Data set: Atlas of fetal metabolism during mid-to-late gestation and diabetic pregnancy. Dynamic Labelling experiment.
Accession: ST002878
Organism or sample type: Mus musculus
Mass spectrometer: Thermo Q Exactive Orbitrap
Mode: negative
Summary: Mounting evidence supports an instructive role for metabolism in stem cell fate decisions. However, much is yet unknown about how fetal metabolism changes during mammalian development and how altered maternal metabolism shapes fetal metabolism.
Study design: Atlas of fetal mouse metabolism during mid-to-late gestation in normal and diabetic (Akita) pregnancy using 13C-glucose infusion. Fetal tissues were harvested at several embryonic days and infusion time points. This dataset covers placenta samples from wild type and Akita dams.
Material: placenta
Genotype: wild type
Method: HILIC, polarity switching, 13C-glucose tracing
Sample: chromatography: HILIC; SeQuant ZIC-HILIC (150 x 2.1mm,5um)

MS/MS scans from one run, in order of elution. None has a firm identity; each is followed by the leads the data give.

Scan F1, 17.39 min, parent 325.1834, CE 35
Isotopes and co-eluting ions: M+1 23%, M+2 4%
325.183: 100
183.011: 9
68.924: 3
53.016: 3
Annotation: Ion formula probably C18H29O3S-.

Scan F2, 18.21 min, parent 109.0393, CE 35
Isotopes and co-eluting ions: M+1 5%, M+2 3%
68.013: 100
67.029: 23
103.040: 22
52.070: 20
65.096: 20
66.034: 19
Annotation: Mass differences fit C2H2O to 67.029, HNCO to 66.034.

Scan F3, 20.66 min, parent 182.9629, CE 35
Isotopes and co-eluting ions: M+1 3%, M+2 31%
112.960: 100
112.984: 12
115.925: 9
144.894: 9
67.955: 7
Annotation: Likely inorganic or metal-containing ion. Estimated probability 0.65.

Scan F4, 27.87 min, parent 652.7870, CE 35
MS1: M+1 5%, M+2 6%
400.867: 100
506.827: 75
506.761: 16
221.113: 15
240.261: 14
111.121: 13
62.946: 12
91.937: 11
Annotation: Likely inorganic or metal-containing ion. Estimated probability 0.65.

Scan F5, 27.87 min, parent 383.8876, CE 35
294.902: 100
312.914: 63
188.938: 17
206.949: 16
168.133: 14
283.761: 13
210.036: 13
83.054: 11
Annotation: Likely inorganic or metal-containing ion. Estimated probability 0.80.
